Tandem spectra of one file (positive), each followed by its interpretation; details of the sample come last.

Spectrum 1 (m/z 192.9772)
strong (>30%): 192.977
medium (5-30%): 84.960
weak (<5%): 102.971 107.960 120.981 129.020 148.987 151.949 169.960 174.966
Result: Likely calcium adduct ion: CaC3H4N3O3Na+. (p = 0.76). tR 0.5 min.

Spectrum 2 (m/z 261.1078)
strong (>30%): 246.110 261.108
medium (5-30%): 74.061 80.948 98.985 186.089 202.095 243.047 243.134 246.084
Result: Best ion formula, uncertain: C10H17N2O6+. This spectrum alone may not be enough to confirm it. (p = 0.65). tR 0.6 min.
Assigned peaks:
74.061 C3H8NO+
246.084 C9H14N2O6+•
261.108 C10H17N2O6+ (precursor)

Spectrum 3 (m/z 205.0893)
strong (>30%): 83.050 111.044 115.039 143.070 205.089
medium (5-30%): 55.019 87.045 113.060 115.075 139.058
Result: Best ion formula, uncertain: C9H17O3S+. (p = 0.60). tR 0.7 min.
Structure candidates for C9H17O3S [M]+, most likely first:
0.14 COC(=O)CCC(=O)CC[S+](C)C (in silico)
0.86 other
Assigned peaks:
55.019 C3H3O+
83.050 C5H7O+
87.045 C4H7O2+
111.044 C6H7O2+
113.060 C6H9O2+
115.039 C5H7O3+
115.075 C6H11O2+
139.058 C8H11S+
143.070 C7H11O3+
205.089 C9H17O3S+ (precursor)

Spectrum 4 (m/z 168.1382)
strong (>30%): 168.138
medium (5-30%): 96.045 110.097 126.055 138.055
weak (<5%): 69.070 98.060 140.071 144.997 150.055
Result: Best ion formula, uncertain: C10H18NO+. tR 0.7 min.

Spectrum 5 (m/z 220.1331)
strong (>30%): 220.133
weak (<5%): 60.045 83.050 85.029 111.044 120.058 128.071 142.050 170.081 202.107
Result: Best ion formula, uncertain: C13H18NO2+. This spectrum alone may not be enough to confirm it. (p = 0.81). tR 0.7 min.
Assigned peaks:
60.045 C2H6NO+
83.050 C5H7O+
85.029 C4H5O2+
111.044 C6H7O2+
120.058 C8H8O+•
128.071 C6H10NO2+
220.133 C13H18NO2+ (precursor)

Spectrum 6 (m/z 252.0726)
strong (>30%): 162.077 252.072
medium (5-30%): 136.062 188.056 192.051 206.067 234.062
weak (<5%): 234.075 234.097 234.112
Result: [M+H]+ of C9H9N5O4; best candidate, uncertain: 2-(9H-purin-6-ylamino)butanedioic acid, O=C(O)CC(Nc1ncnc2[nH]cnc12)C(=O)O. Likely class: Carboxylic acids and derivatives. (p = 0.69). tR 0.9 min.
Structure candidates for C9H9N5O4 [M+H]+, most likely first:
0.69 2-(9H-purin-6-ylamino)butanedioic acid, O=C(O)CC(Nc1ncnc2[nH]cnc12)C(=O)O
0.31 other
Assigned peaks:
162.077 C7H8N5+
188.056 C8H6N5O+
192.051 C7H6N5O2+
206.067 C8H8N5O2+
234.062 C9H8N5O3+
252.072 C9H10N5O4+ (precursor)

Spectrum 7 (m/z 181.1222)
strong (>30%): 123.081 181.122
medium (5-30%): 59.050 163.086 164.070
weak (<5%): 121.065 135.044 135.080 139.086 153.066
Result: Likely formula C11H16O2 ([M+H]+, ion C11H17O2+). (p = 0.83). tR 0.9 min.
Assigned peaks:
59.050 C3H7O+
121.065 C8H9O+
123.081 C8H11O+
135.080 C9H11O+
181.122 C11H17O2+ (precursor)

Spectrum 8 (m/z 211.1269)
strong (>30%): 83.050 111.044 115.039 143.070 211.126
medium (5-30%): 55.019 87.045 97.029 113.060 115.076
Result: Unknown. tR 0.9 min.

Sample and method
Source given for the study: environmental samples
MS platform: QExactive+
Preparation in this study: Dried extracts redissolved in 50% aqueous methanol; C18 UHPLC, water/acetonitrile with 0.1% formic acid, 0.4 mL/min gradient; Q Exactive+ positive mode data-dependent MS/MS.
Material: seawater DOM extract (SPE PPL) mixed with algal extract
Treatment: DOM plus high algal extract (45 ug)
Title: DOM LCMS Interlab Ring Trial - Lab 9
MassIVE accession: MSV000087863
